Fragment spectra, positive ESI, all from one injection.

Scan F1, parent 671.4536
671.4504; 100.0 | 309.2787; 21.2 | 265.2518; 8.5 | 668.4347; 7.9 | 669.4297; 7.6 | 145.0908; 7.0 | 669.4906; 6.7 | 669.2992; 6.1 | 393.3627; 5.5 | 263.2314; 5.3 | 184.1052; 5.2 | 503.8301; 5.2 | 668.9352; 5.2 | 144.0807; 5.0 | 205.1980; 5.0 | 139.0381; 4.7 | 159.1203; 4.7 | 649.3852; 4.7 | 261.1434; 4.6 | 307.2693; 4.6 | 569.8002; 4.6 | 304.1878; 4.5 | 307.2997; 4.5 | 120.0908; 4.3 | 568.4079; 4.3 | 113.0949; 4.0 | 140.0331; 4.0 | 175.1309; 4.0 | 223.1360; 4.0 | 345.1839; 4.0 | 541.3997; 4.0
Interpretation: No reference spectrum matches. No formula scored well. Low-mass fragments fit 144.0807 C10H10N+, 140.0331 C6H6NO3+. Retention 9.0 min.

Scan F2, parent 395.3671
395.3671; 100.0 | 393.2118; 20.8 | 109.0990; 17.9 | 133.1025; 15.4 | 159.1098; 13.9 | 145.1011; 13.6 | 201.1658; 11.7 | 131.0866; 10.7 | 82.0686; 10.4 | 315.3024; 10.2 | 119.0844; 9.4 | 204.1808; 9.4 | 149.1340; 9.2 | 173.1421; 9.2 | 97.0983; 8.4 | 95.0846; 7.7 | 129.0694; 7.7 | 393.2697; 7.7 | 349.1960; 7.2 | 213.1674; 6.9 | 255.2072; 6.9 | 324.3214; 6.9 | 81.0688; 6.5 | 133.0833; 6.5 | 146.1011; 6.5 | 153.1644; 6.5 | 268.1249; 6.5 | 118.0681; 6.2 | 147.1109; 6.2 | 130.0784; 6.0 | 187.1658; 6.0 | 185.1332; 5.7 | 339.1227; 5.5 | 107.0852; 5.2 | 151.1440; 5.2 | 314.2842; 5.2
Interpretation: Ion formula C29H47+; adduct and structure open. A better scan would help confirm this. Retention 9.1 min.

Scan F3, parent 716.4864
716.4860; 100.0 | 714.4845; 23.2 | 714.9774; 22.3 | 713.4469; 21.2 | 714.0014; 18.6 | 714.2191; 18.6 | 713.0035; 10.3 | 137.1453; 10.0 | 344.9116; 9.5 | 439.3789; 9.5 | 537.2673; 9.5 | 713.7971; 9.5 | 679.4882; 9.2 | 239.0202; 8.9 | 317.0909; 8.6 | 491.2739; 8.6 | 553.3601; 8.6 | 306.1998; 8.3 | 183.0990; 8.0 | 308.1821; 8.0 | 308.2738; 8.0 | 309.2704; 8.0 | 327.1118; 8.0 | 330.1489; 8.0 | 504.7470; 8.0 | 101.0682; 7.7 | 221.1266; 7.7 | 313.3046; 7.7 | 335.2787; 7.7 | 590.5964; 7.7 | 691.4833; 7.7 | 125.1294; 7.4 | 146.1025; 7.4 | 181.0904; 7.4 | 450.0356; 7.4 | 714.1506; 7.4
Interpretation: Ion formula probably C38H71NO9P+. A better scan would help confirm this. Retention 9.3 min.

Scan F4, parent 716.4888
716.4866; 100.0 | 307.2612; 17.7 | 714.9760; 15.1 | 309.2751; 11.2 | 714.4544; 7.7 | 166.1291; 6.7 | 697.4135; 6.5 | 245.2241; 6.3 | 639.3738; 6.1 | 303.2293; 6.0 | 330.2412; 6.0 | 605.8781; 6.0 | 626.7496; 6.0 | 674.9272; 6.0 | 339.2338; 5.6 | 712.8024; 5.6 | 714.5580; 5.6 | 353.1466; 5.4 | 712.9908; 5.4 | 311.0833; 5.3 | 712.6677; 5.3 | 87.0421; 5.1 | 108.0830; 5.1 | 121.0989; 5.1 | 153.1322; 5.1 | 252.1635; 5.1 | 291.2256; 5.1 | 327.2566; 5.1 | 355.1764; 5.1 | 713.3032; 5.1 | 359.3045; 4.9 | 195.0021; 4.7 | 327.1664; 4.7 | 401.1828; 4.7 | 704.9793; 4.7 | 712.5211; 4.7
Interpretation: Ion formula probably C38H71NO9P+. A better scan would help confirm this. Retention 9.3 min.

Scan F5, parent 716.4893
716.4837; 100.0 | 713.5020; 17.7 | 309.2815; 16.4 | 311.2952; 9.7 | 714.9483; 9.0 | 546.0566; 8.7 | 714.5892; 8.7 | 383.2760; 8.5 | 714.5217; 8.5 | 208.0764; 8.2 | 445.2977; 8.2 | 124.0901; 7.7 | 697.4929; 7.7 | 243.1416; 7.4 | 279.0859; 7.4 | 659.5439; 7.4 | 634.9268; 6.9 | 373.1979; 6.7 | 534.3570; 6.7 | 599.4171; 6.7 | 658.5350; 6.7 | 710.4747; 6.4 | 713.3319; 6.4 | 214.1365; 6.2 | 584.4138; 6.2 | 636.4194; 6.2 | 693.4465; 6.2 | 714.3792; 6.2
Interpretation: Ion formula probably C38H71NO9P+. A better scan would help confirm this. Retention 9.4 min.

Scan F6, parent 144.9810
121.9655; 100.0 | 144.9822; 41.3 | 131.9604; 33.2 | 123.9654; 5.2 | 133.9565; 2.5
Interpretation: Likely inorganic or metal-containing ion. Retention 9.4 min.

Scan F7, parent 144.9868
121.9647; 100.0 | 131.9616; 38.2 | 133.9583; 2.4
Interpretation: Likely inorganic or metal-containing ion. Retention 9.4 min.

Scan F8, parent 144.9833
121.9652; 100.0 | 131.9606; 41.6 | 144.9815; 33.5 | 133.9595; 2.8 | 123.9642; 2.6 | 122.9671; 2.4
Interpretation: Likely inorganic or metal-containing ion. Retention 9.5 min.

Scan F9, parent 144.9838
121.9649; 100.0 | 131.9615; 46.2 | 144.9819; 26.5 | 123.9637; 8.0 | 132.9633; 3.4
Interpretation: Ion formula probably C5H2N2NaS+. This spectrum alone may not be enough to confirm it. Some main peaks are unassigned, so the spectrum may be mixed. Retention 9.5 min.

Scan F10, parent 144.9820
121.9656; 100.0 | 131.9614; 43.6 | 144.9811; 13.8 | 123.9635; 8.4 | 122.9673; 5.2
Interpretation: Likely inorganic or metal-containing ion. Retention 9.5 min.

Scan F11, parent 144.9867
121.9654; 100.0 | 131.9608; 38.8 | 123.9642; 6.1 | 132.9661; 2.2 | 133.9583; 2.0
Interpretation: Likely inorganic or metal-containing ion. Retention 9.6 min.

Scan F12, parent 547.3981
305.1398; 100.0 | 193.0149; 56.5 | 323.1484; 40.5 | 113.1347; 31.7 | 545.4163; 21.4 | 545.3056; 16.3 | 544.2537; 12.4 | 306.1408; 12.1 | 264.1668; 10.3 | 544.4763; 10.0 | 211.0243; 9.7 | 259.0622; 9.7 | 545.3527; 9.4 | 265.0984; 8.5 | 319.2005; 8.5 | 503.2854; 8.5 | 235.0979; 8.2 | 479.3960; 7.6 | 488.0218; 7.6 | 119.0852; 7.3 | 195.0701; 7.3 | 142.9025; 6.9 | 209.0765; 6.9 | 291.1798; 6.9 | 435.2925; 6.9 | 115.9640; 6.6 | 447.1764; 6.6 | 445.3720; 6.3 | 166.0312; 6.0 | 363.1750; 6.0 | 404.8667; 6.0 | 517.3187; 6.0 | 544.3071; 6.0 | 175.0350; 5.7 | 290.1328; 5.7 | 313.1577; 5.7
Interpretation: Ion formula C33H55O6+; adduct and structure open. Retention 9.6 min.

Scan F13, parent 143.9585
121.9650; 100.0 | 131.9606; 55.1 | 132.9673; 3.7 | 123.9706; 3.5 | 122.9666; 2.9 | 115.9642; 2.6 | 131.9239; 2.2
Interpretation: Likely inorganic or metal-containing ion. A better scan would help confirm this. Retention 9.8 min.

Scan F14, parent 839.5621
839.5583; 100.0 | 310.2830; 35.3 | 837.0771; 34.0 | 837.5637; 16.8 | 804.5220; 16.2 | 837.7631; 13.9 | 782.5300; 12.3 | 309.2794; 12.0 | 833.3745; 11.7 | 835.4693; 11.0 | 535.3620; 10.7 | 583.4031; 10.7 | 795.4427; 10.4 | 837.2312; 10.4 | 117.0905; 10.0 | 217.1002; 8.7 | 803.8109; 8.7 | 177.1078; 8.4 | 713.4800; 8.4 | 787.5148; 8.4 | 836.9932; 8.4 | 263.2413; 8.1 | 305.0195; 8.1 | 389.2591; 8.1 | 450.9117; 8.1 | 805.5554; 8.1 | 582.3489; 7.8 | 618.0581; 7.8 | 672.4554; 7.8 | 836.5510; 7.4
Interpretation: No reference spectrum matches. No formula scored well. Neutral losses: H2O + NH3 to 804.5220. Low-mass fragments fit 117.0905 C6H13O2+. Retention 9.9 min.

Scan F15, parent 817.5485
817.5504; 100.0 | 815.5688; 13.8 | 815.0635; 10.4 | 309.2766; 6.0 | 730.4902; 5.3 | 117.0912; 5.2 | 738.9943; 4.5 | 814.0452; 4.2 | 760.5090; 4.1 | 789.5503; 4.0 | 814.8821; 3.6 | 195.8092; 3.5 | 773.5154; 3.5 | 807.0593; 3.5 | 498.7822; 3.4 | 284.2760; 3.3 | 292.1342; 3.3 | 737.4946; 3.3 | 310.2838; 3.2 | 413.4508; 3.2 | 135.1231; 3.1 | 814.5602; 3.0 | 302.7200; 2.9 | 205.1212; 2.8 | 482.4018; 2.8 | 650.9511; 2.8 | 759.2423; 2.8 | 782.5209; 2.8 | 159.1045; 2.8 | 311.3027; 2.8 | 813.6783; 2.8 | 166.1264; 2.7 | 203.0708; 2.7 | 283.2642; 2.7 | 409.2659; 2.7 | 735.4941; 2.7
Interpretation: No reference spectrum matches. No formula scored well. Neutral losses: CO to 789.5503. Low-mass fragments fit 117.0912 C6H13O2+. Retention 10.0 min.
